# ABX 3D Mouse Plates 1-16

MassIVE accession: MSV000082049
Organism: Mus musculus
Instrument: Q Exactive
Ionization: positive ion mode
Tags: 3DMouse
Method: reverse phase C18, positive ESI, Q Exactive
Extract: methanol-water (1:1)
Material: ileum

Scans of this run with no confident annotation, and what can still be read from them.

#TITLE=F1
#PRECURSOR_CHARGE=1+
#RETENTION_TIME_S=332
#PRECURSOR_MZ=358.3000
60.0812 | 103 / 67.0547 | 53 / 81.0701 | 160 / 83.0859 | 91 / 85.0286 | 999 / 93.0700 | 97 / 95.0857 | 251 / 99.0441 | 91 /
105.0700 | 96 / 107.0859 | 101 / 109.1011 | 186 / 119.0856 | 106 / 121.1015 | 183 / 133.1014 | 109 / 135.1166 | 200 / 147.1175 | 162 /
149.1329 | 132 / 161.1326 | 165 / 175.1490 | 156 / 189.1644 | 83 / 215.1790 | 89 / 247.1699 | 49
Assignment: Fragments with one fitting formula: 149.1329 C11H17+, 147.1175 C11H15+, 135.1166 C10H15+, 133.1014 C10H13+, 121.1015 C9H13+, 119.0856 C9H11+, 109.1011 C8H13+, 107.0859 C8H11+, 105.0700 C8H9+, 99.0441 C5H7O2+, 95.0857 C7H11+, 93.0700 C7H9+, 85.0286 C4H5O2+, 83.0859 C6H11+, 81.0701 C6H9+, 67.0547 C5H7+, 60.0812 C3H10N+.

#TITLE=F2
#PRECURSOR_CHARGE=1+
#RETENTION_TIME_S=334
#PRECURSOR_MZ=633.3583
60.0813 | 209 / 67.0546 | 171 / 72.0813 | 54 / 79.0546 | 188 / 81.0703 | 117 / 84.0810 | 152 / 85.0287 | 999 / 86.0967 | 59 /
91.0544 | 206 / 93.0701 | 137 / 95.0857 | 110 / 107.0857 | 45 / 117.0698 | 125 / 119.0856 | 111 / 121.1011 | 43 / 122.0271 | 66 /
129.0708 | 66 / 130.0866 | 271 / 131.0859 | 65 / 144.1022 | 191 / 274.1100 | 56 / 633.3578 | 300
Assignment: Fragments with one fitting formula: 144.1022 C7H14NO2+, 131.0859 C10H11+, 130.0866 C6H12NO2+, 119.0856 C9H11+, 117.0698 C9H9+, 95.0857 C7H11+, 93.0701 C7H9+, 91.0544 C7H7+, 86.0967 C5H12N+, 85.0287 C4H5O2+, 84.0810 C5H10N+, 81.0703 C6H9+, 79.0546 C6H7+, 72.0813 C4H10N+, 67.0546 C5H7+, 60.0813 C3H10N+.

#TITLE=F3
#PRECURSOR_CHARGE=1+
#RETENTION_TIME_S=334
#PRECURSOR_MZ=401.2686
65.8897 | 44 / 81.0700 | 57 C6H9+ / 95.0854 | 66 C7H11+ / 115.0869 | 110 / 135.1171 | 54 C10H15+ / 151.0757 | 999 C9H11O2+ / 177.0916 | 111 C11H13O2+ / 189.0908 | 55 C12H13O2+ /
191.1072 | 456 C12H15O2+ / 205.1237 | 183
Assignment: Tentatively 11'-carboxy-gamma-tocotrienol, CC(=CCCC1(C)CCc2cc(O)c(C)c(C)c2O1)CCC=C(C)CCC(=O)O (C25H36O4, [M+H]+). A better scan would help confirm this.
Possible structures for C25H36O4 [M+H]+ (probability): 11'-carboxy-gamma-tocotrienol, CC(=CCCC1(C)CCc2cc(O)c(C)c(C)c2O1)CCC=C(C)CCC(=O)O 51%; not listed 49%

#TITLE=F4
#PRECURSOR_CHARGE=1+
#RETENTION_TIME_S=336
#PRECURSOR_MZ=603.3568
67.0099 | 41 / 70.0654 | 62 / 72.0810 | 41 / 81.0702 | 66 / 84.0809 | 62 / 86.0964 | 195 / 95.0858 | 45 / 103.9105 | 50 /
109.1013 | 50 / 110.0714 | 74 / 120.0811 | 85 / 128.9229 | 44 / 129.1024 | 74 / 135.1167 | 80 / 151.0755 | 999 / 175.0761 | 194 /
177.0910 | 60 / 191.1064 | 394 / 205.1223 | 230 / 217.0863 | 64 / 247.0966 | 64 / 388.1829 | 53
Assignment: Fragments with one fitting formula: 135.1167 C10H15+, 120.0811 C8H10N+, 110.0714 C5H8N3+, 86.0964 C5H12N+, 84.0809 C5H10N+, 81.0702 C6H9+, 70.0654 C4H8N+.

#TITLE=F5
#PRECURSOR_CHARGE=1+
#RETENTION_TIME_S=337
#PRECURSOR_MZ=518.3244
86.0967 | 172 C5H12N+ / 104.1071 | 118 C5H14NO+ / 184.0737 | 999 C5H15NO4P+
Assignment: Likely formula C26H48NO7P ([M+H]+, ion C26H49NO7P+). Class: Glycerophospholipids.

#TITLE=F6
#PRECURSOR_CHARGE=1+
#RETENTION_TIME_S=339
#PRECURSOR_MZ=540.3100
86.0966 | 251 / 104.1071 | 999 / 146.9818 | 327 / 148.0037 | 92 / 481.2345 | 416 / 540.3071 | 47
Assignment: Fragments with one fitting formula: 104.1071 C5H14NO+, 86.0966 C5H12N+.

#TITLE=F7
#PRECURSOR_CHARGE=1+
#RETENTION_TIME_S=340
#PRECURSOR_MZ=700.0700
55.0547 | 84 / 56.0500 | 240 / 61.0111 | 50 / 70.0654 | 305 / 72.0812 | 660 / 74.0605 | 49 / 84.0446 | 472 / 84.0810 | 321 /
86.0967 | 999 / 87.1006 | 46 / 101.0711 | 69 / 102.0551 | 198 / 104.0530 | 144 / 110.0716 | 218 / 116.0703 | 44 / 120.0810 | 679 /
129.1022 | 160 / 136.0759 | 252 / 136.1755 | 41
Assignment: Fragments with one fitting formula: 136.0759 C8H10NO+, 120.0810 C8H10N+, 110.0716 C5H8N3+, 102.0551 C4H8NO2+, 101.0711 C4H9N2O+, 86.0967 C5H12N+, 84.0810 C5H10N+, 84.0446 C4H6NO+, 72.0812 C4H10N+, 70.0654 C4H8N+, 56.0500 C3H6N+, 55.0547 C4H7+.

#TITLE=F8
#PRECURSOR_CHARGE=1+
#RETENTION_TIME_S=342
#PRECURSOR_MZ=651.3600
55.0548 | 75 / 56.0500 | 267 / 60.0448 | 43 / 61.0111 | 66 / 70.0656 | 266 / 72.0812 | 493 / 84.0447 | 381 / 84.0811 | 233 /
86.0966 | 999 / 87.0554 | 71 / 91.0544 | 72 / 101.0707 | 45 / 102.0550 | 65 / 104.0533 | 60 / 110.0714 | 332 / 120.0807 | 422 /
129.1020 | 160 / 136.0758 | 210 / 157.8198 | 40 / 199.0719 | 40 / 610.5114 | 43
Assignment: Formula candidates: C32H51N4O10+, score 0.12. Fragments with one fitting formula: 136.0758 C8H10NO+, 120.0807 C8H10N+, 110.0714 C5H8N3+, 102.0550 C4H8NO2+, 91.0544 C7H7+, 87.0554 C3H7N2O+, 86.0966 C5H12N+, 84.0811 C5H10N+, 84.0447 C4H6NO+, 72.0812 C4H10N+, 70.0656 C4H8N+, 56.0500 C3H6N+, 55.0548 C4H7+.

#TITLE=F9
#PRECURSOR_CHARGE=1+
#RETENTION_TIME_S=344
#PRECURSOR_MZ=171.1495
55.0548 | 107 C4H7+ (loss of C5H12N2O) / 72.0447 | 705 C3H6NO+ (loss of C6H13N) / 83.0857 | 174 C6H11+ (loss of C3H8N2O) / 89.0711 | 999 C3H9N2O+ (loss of C6H10) / 89.9401 | 61 / 92.0495 | 71 C6H6N+ (loss of C3H13NO) / 93.0575 | 51 / 107.9507 | 72 /
125.9610 | 94 / 130.9665 | 230 / 148.9772 | 263 / 171.1494 | 992 C9H19N2O+ (precursor)
Assignment: [M+H]+ of C9H18N2O; a weak lead is 3-Cyclohexyl-1,1-dimethylurea, CN(C)C(=O)NC1CCCCC1 or something close to it.
Possible structures for C9H18N2O [M+H]+ (probability): 3-Cyclohexyl-1,1-dimethylurea, CN(C)C(=O)NC1CCCCC1 35%; not listed 65%

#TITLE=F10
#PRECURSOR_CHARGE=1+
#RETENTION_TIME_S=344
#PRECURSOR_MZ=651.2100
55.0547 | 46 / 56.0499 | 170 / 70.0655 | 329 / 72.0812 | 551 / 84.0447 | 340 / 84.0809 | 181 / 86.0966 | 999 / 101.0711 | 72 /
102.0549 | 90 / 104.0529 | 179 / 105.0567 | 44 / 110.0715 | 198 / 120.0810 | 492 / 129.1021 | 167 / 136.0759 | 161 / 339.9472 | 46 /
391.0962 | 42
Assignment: Fragments with one fitting formula: 136.0759 C8H10NO+, 120.0810 C8H10N+, 110.0715 C5H8N3+, 102.0549 C4H8NO2+, 101.0711 C4H9N2O+, 86.0966 C5H12N+, 84.0809 C5H10N+, 84.0447 C4H6NO+, 72.0812 C4H10N+, 70.0655 C4H8N+, 56.0499 C3H6N+.

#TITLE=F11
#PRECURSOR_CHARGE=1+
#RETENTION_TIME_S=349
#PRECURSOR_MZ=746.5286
59.0497 | 999 C3H7O+ / 70.0655 | 42 / 72.0811 | 87 / 86.0966 | 192 / 103.0754 | 170 C5H11O2+ / 117.0913 | 187 C6H13O2+ / 120.0809 | 68 / 131.0704 | 873 C6H11O3+ /
175.1334 | 66 C9H19O3+
Assignment: Tentative composition C36H76NO14+.

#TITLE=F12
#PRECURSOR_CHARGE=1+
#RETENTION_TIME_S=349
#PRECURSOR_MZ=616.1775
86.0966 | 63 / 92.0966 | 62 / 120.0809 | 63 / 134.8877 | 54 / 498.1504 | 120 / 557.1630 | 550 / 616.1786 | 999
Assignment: Formula candidates: C28H30N3O13+, score 0.22. Fragments with one fitting formula: 120.0809 C8H10N+, 86.0966 C5H12N+.

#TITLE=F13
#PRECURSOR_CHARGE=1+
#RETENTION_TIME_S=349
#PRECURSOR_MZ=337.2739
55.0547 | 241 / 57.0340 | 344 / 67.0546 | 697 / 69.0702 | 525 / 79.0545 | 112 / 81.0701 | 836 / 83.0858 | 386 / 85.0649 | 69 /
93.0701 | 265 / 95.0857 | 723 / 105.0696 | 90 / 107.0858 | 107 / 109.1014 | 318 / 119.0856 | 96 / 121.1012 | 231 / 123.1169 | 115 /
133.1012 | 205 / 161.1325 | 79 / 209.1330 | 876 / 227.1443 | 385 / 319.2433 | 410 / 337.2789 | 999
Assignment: Fragments with one fitting formula: 161.1325 C12H17+, 133.1012 C10H13+, 123.1169 C9H15+, 121.1012 C9H13+, 119.0856 C9H11+, 109.1014 C8H13+, 107.0858 C8H11+, 105.0696 C8H9+, 95.0857 C7H11+, 93.0701 C7H9+, 85.0649 C5H9O+, 83.0858 C6H11+, 81.0701 C6H9+, 79.0545 C6H7+, 69.0702 C5H9+, 67.0546 C5H7+, 57.0340 C3H5O+, 55.0547 C4H7+.

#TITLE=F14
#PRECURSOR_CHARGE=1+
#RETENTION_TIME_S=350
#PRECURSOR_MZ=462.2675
95.0857 | 102 C7H11+ / 105.0701 | 96 C8H9+ / 107.0856 | 103 C8H11+ / 119.0857 | 150 C9H11+ / 126.0221 | 999 C2H8NO3S+ / 133.1013 | 140 C10H13+ / 145.1016 | 107 C11H13+ / 147.1172 | 111 C11H15+ /
157.1015 | 116 C12H13+ / 159.1169 | 205 C12H15+ / 161.1326 | 112 C12H17+ / 185.1332 | 130 C14H17+ / 199.1479 | 237 C15H19+ / 208.0643 | 253 C7H14NO4S+ / 209.1325 | 373 C16H17+ / 213.1637 | 173 C16H21+ /
227.1436 | 294 C16H19O+ / 227.1801 | 105 C17H23+ / 241.1948 | 115 C18H25+ / 319.2418 | 402 C24H31+ (loss of C2H9NO4S) / 337.2529 | 682 C24H33O+ (loss of C2H7NO3S) / 462.2678 | 573 C26H40NO4S+ (precursor)
Assignment: Tentative composition C26H40NO4S+.

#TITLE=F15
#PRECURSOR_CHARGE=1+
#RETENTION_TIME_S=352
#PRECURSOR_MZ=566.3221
67.0546 | 56 C5H7+ / 79.0545 | 65 C6H7+ / 81.0702 | 77 C6H9+ / 86.0966 | 438 C5H12N+ / 91.0543 | 66 C7H7+ / 93.0700 | 53 C7H9+ / 95.0856 | 77 C7H11+ / 104.1070 | 214 C5H14NO+ /
146.9819 | 999 C2H5NaO4P+ / 361.2732 | 82 / 383.2548 | 160 / 507.2489 | 357 C25H41NaO7P+ (loss of C3H9N) / 566.3218 | 61 C28H50NNaO7P+ (precursor)
Assignment: Likely formula C28H50NO7P ([M+Na]+, ion C28H50NNaO7P+).

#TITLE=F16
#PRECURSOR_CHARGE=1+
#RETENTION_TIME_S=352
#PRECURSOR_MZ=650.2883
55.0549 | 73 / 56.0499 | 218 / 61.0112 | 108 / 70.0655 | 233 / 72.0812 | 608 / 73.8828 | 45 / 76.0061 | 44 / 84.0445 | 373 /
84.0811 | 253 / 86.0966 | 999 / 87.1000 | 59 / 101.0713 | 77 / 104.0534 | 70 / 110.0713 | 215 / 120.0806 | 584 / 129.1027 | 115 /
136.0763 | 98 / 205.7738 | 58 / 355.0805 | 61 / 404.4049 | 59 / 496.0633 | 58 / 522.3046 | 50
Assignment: Fragments with one fitting formula: 136.0763 C8H10NO+, 120.0806 C8H10N+, 110.0713 C5H8N3+, 101.0713 C4H9N2O+, 86.0966 C5H12N+, 84.0811 C5H10N+, 84.0445 C4H6NO+, 72.0812 C4H10N+, 70.0655 C4H8N+, 56.0499 C3H6N+, 55.0549 C4H7+.

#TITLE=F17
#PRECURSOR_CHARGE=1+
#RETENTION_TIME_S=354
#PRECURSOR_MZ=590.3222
67.0546 | 102 C5H7+ / 79.0545 | 105 C6H7+ / 81.0701 | 77 C6H9+ / 86.0966 | 512 C5H12N+ / 91.0543 | 106 C7H7+ / 93.0699 | 107 C7H9+ / 104.1070 | 83 C5H14NO+ / 119.0858 | 68 C9H11+ /
146.9819 | 999 C2H5NaO4P+ / 385.2750 | 104 C25H37O3+ / 407.2566 | 181 / 531.2491 | 285 C27H41NaO7P+ (loss of C3H9N) / 590.3245 | 68 C30H50NNaO7P+ (precursor)
Assignment: Tentatively the lipid LPC 22:6 (C30H50NO7P, [M+Na]+).

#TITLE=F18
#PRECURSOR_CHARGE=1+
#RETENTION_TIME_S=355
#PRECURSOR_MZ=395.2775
63.9667 | 23 / 85.0287 | 152 C4H5O2+ / 335.2226 | 39 C20H31O4+ (loss of C3H8O) / 395.2785 | 999 C23H39O5+ (precursor)
Assignment: Tentative composition C23H39O5+. This ion alone may not settle the call.

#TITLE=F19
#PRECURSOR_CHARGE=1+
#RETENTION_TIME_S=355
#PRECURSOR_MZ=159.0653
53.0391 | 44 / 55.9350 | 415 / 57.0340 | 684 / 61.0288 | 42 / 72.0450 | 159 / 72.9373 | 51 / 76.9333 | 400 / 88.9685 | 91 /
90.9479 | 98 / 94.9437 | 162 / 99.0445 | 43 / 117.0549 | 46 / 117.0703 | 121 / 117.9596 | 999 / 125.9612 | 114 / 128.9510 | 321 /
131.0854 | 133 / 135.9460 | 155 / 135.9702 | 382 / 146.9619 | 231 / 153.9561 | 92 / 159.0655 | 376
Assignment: Likely formula C7H10O4 ([M+H]+, ion C7H11O4+).

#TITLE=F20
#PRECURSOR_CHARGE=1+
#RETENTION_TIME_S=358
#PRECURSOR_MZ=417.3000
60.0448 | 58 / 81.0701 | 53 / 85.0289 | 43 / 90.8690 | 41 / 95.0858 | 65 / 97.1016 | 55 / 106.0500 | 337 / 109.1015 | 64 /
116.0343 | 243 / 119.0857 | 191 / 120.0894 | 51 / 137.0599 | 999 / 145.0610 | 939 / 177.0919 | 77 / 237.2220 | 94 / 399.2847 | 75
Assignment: Fragments with one fitting formula: 145.0610 C5H9N2O3+, 119.0857 C9H11+, 116.0343 C4H6NO3+, 109.1015 C8H13+, 106.0500 C3H8NO3+, 97.1016 C7H13+, 95.0858 C7H11+, 81.0701 C6H9+, 60.0448 C2H6NO+.

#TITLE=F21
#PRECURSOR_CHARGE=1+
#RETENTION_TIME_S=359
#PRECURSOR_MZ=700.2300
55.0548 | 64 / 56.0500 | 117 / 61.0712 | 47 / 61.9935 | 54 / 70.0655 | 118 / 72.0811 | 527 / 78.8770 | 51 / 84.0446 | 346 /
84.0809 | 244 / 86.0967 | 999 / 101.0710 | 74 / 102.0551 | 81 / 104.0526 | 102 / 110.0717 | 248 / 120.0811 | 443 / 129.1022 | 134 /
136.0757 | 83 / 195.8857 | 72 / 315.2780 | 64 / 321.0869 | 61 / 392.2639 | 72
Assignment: Fragments with one fitting formula: 136.0757 C8H10NO+, 120.0811 C8H10N+, 110.0717 C5H8N3+, 102.0551 C4H8NO2+, 101.0710 C4H9N2O+, 86.0967 C5H12N+, 84.0809 C5H10N+, 84.0446 C4H6NO+, 72.0811 C4H10N+, 70.0655 C4H8N+, 56.0500 C3H6N+, 55.0548 C4H7+.

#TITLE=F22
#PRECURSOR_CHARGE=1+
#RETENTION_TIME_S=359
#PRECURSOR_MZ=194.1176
58.0657 | 194 C3H8N+ (loss of C8H8O2) / 107.0492 | 42 C7H7O+ (loss of C4H9NO) / 135.0442 | 684 C8H7O2+ (loss of C3H9N) / 194.1178 | 999 C11H16NO2+ (precursor)
Assignment: Tentatively (4-carboxyphenyl)methyl-trimethylazanium, C[N+](C)(C)Cc1ccc(C(=O)O)cc1 (C11H16NO2, [M]+).
Possible structures for C11H16NO2 [M]+ (probability): (4-carboxyphenyl)methyl-trimethylazanium, C[N+](C)(C)Cc1ccc(C(=O)O)cc1 58%; (3-carboxyphenyl)methyl-trimethylazanium, C[N+](C)(C)Cc1cccc(C(=O)O)c1 6%; not listed 36%
